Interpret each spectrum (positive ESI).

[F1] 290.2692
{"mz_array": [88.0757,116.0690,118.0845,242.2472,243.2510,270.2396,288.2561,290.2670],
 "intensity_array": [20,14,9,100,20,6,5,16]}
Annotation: Ion formula probably C16H36NO3+. Retention time: 2.5 min.
Peak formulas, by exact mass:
m/z 88.0757 C4H10NO+
m/z 242.2472 C15H32NO+ (CH4O2 lost)
m/z 290.2670 C16H36NO3+ precursor
Possible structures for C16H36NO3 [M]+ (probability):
dodecyl-hydroxy-bis(2-hydroxyethyl)azanium, CCCCCCCCCCCC[N+](O)(CCO)CCO, p=0.43
something else, p=0.57

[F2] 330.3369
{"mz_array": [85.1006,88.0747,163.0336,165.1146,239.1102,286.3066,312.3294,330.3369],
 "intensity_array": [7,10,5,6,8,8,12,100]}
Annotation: Ion formula probably C20H44NO2+. Retention time: 2.7 min.

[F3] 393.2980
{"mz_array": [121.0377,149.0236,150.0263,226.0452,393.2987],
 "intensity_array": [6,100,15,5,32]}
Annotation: Likely formula C22H42O4 ([M+Na]+, ion C22H42NaO4+). Retention time: 3.4 min.

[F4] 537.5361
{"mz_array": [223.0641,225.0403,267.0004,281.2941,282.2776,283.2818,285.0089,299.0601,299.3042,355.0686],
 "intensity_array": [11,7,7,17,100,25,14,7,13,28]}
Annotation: Composition C34H69N2O2+; not identified further. Retention time: 3.4 min.

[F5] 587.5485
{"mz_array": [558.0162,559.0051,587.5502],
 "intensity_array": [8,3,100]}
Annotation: Composition C36H72N2NaO2+; not identified further. Another ion of the same compound would help confirm this. Retention time: 3.6 min.

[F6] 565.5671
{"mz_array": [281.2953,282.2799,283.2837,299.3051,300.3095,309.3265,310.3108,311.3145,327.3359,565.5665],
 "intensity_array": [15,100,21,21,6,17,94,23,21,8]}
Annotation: Tentatively N-[2-(hexadecanoylamino)ethyl]octadecanamide, CCCCCCCCCCCCCCCCCC(=O)NCCNC(=O)CCCCCCCCCCCCCCC or a related isomer (C36H72N2O2, [M+H]+). Class: Fatty Acyls. Retention time: 3.6 min.
Peak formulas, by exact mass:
m/z 281.2953 C18H37N2+
m/z 282.2799 C18H36NO+
m/z 299.3051 C18H39N2O+
m/z 309.3265 C20H41N2+
m/z 310.3108 C20H40NO+
m/z 327.3359 C20H43N2O+
m/z 565.5665 C36H73N2O2+ precursor
Possible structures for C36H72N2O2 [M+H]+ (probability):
N-[2-(hexadecanoylamino)ethyl]octadecanamide, CCCCCCCCCCCCCCCCCC(=O)NCCNC(=O)CCCCCCCCCCCCCCC, p=0.43
something else, p=0.57

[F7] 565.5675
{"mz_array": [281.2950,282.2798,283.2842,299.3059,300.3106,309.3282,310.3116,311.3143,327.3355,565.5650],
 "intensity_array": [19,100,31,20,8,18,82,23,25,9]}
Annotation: Tentatively N-[2-(hexadecanoylamino)ethyl]octadecanamide, CCCCCCCCCCCCCCCCCC(=O)NCCNC(=O)CCCCCCCCCCCCCCC or a related isomer (C36H72N2O2, [M+H]+). Class: Fatty Acyls. Retention time: 4.1 min.
Peak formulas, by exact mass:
m/z 281.2950 C18H37N2+
m/z 282.2798 C18H36NO+
m/z 299.3059 C18H39N2O+
m/z 309.3282 C20H41N2+
m/z 310.3116 C20H40NO+
m/z 327.3355 C20H43N2O+
m/z 565.5650 C36H73N2O2+ precursor
Possible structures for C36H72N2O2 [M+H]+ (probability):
N-[2-(hexadecanoylamino)ethyl]octadecanamide, CCCCCCCCCCCCCCCCCC(=O)NCCNC(=O)CCCCCCCCCCCCCCC, p=0.43
something else, p=0.57

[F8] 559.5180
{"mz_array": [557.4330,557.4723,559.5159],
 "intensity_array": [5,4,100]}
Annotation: Composition C34H68N2NaO2+; not identified further. Another ion of the same compound would help confirm this. Retention time: 5.3 min.

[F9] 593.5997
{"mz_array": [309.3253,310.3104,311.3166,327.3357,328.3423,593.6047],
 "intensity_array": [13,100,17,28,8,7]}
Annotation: Tentatively CCCCCCCCCCCCCCCCCC(=O)NCCNC(=O)CCCCCCCCCCCCCCCCC or a related isomer (C38H76N2O2, [M+H]+). Class: Fatty Acyls. Retention time: 5.7 min.
Peak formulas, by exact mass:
m/z 309.3253 C20H41N2+
m/z 310.3104 C20H40NO+
m/z 327.3357 C20H43N2O+
m/z 593.6047 C38H77N2O2+ precursor
Possible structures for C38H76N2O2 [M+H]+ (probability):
CCCCCCCCCCCCCCCCCC(=O)NCCNC(=O)CCCCCCCCCCCCCCCCC, p=0.44
something else, p=0.56

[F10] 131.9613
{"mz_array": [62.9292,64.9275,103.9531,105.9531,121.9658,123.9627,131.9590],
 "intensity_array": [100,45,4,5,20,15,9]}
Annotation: Reads as inorganic or metal-containing ion. Retention time: 6.2 min.

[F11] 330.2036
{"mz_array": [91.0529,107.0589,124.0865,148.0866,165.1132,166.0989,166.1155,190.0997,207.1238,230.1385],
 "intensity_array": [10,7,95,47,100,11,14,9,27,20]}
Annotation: Formula: undetermined. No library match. Retention time: 6.3 min.

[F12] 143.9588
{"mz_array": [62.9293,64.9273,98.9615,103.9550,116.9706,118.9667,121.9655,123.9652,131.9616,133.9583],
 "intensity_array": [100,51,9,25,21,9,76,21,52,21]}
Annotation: Reads as inorganic or metal-containing ion. Retention time: 6.4 min.

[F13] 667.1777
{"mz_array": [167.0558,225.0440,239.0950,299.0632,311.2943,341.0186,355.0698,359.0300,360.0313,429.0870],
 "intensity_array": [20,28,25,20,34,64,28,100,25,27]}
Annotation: Reads as siloxane background ion. Retention time: 11.5 min.

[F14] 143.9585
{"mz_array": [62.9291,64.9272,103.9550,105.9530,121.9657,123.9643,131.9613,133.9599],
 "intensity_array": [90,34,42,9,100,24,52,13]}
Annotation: Reads as inorganic or metal-containing ion. Retention time: 13.8 min.

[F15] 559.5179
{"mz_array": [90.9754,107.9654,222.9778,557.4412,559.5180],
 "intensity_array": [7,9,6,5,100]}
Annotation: Reads as inorganic or metal-containing ion. Retention time: 13.9 min.

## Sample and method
MS platform: maXis
Study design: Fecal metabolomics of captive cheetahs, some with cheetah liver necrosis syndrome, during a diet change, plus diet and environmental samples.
Sample metadata: run type: blank
Data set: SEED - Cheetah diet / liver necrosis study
Tags: cheetah, liver, diet, food, fecal
